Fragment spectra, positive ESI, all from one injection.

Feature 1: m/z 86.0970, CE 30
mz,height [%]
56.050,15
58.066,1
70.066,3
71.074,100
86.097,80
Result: Tentative composition C5H12N+. Observed at 7.9 min.
Peak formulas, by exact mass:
- 56.050: C3H6N+ loss of C2H6
- 86.097: C5H12N+ (precursor)
Possible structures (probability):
- n,n,n-trimethylethenaminium, C=C[N+](C)(C)C as [M]+, p=17%
- diethyl(methanidylidene)azanium, [CH-]=[N+](CC)CC as [M+H]+, p=7%
- N-ethenyl-N-methylethanamine, C=CN(C)CC as [M+H]+, p=3%
- none of these, p=73%

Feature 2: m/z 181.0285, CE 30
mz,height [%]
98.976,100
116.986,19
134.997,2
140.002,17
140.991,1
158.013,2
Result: Probably not a sample metabolite as such: calcium adduct ion, CaC6H9N2O2+. Observed at 7.7 min.

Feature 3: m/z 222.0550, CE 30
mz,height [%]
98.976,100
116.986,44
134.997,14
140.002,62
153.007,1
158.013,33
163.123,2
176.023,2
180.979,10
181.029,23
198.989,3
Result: Probably not a sample metabolite as such: calcium adduct ion, CaC8H12N3O2+. The spectrum may be mixed. Observed at 7.7 min.

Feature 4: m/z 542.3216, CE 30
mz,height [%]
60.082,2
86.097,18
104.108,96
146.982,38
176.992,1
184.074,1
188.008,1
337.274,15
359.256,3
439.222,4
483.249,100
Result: C26H50NNaO7P+; most likely C26H50NO7P as [M+Na]+. No structure assigned. Observed at 7.9 min.
Peak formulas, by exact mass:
- 86.097: C5H12N+
- 104.108: C5H14NO+
- 146.982: C2H5NaO4P+
- 483.249: C23H41NaO7P+ loss of C3H9N

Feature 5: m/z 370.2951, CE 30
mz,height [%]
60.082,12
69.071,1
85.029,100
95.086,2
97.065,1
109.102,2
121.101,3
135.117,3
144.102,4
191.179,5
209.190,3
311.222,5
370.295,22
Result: C21H40NO4+; most likely C21H40NO4 as [M]+. No structure assigned. Class: Fatty Acyls. Observed at 7.8 min.
Peak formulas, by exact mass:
- 60.082: C3H10N+
- 85.029: C4H5O2+
- 191.179: C14H23+
- 370.295: C21H40NO4+ (precursor)

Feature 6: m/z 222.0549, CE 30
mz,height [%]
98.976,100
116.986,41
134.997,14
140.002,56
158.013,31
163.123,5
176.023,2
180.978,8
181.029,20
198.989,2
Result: Probably not a sample metabolite as such: calcium adduct ion, CaC8H12N3O2+. The spectrum may be mixed. Observed at 7.9 min.

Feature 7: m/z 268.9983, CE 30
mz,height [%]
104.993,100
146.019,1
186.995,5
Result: Probably not a sample metabolite as such: salt cluster ion, C6H9O6Na4+. A better scan would help confirm this. Observed at 7.9 min.

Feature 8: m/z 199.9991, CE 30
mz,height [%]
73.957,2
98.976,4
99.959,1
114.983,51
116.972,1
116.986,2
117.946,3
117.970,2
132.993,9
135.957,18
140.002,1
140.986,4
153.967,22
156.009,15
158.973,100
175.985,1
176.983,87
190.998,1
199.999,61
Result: Reads as inorganic or metal-containing ion. Observed at 7.9 min.

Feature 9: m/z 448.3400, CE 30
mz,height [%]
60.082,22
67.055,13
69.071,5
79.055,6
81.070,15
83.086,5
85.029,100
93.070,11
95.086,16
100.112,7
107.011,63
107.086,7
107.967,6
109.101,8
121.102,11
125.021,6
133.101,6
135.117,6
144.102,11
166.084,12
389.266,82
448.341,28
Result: Probably CAR 18:1, C25H47NO4, as [M+Na]+. Observed at 7.8 min.
Peak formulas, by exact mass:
- 60.082: C3H10N+
- 67.055: C5H7+
- 69.071: C5H9+
- 79.055: C6H7+
- 81.070: C6H9+
- 83.086: C6H11+
- 85.029: C4H5O2+
- 93.070: C7H9+
- 95.086: C7H11+
- 100.112: C6H14N+
- 107.011: C4H4NaO2+
- 107.086: C8H11+
- 109.101: C8H13+
- 121.102: C9H13+
- 125.021: C4H6NaO3+
- 133.101: C10H13+
- 135.117: C10H15+
- 144.102: C7H14NO2+
- 166.084: C7H13NNaO2+
- 389.266: C22H38NaO4+ loss of C3H9N
- 448.341: C25H47NNaO4+ (precursor)

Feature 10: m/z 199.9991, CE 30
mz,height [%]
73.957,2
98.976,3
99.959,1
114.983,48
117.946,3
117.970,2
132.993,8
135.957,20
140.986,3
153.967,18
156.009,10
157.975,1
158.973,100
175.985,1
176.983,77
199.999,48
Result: Reads as inorganic or metal-containing ion. Observed at 7.8 min.

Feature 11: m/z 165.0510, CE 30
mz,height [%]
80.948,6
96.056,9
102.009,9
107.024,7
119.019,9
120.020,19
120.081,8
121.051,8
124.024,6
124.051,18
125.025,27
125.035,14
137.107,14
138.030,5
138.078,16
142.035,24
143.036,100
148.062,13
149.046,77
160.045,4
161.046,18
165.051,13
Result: Probably not a sample metabolite as such: magnesium adduct ion, MgC6H9N2O2+. A better scan would help confirm this. Observed at 7.8 min.

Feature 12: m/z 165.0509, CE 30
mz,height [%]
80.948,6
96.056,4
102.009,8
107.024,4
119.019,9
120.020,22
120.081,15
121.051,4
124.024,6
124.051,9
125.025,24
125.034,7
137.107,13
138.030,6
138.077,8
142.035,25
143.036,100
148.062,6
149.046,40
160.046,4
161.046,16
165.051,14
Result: Probably not a sample metabolite as such: magnesium adduct ion, MgC6H9N2O2+. A better scan would help confirm this. Observed at 7.8 min.

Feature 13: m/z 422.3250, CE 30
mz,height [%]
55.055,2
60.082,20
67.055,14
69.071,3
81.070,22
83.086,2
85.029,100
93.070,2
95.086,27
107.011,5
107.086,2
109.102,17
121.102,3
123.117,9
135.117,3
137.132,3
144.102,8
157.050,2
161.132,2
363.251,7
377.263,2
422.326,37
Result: C23H45NNaO4+; most likely C23H45NO4 as [M+Na]+. No structure assigned. Another ion of the same compound would help confirm this. Observed at 7.8 min.
Peak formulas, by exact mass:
- 60.082: C3H10N+
- 67.055: C5H7+
- 81.070: C6H9+
- 85.029: C4H5O2+
- 95.086: C7H11+
- 107.011: C4H4NaO2+
- 109.102: C8H13+
- 123.117: C9H15+
- 144.102: C7H14NO2+
- 363.251: C20H36NaO4+ loss of C3H9N
- 422.326: C23H45NNaO4+ (precursor)

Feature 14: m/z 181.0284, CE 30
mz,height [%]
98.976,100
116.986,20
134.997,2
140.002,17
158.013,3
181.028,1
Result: Probably not a sample metabolite as such: calcium adduct ion, CaC6H9N2O2+. Observed at 7.9 min.

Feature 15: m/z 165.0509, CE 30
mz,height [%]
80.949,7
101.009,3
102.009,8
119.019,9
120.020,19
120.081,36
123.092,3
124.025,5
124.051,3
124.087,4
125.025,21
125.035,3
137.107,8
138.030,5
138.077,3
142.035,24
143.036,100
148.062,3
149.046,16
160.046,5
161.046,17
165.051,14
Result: Probably not a sample metabolite as such: magnesium adduct ion, MgC6H9N2O2+. A better scan would help confirm this. Observed at 7.9 min.

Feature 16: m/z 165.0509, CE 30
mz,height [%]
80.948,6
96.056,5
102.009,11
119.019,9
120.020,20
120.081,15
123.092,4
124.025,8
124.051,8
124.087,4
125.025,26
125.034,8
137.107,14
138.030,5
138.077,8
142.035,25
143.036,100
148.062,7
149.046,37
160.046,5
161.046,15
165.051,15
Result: Probably not a sample metabolite as such: magnesium adduct ion, MgC6H9N2O2+. A better scan would help confirm this. Observed at 7.8 min.

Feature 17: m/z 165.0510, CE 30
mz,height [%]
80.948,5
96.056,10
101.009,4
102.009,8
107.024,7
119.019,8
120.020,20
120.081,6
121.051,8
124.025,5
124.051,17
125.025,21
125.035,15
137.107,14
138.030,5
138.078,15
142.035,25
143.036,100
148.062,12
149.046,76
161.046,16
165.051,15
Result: Probably not a sample metabolite as such: magnesium adduct ion, MgC6H9N2O2+. A better scan would help confirm this. Observed at 7.8 min.

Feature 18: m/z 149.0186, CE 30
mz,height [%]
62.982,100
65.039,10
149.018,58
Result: Reads as inorganic or metal-containing ion. A better scan would help confirm this. Observed at 7.7 min.

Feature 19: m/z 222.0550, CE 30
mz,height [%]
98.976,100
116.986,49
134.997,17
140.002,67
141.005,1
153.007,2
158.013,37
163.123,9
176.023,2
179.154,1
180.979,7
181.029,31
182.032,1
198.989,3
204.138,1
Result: Probably not a sample metabolite as such: calcium adduct ion, CaC8H12N3O2+. Observed at 7.8 min.

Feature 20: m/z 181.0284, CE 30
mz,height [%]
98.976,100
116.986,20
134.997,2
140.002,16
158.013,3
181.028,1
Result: Probably not a sample metabolite as such: calcium adduct ion, CaC6H9N2O2+. Observed at 7.8 min.

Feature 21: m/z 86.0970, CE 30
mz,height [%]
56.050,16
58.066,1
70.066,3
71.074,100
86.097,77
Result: Tentative composition C5H12N+. Observed at 7.8 min.
Peak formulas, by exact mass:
- 56.050: C3H6N+ loss of C2H6
- 86.097: C5H12N+ (precursor)
Possible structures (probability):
- n,n,n-trimethylethenaminium, C=C[N+](C)(C)C as [M]+, p=17%
- diethyl(methanidylidene)azanium, [CH-]=[N+](CC)CC as [M+H]+, p=7%
- N-ethenyl-N-methylethanamine, C=CN(C)CC as [M+H]+, p=3%
- none of these, p=73%

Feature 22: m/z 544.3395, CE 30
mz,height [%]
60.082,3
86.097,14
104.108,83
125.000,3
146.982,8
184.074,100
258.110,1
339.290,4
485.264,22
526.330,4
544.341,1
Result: Tentative composition C26H52NNaO7P+. Observed at 7.9 min.
Peak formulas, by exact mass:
- 86.097: C5H12N+
- 104.108: C5H14NO+
- 146.982: C2H5NaO4P+
- 485.264: C23H43NaO7P+ loss of C3H9N
- 544.341: C26H52NNaO7P+ (precursor)

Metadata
Source: Mus musculus
Instrument: Thermo Q Exactive HF-X Orbitrap
Study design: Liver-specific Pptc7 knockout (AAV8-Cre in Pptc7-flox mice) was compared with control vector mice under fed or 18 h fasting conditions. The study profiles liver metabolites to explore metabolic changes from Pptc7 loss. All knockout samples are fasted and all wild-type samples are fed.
Material: Liver
Treatment: fasting 18 h
Extract: acetonitrile/methanol/water 4/4/2
Genotype: hepatic Pptc7 knockout
Method: HILIC positive mode
Dataset: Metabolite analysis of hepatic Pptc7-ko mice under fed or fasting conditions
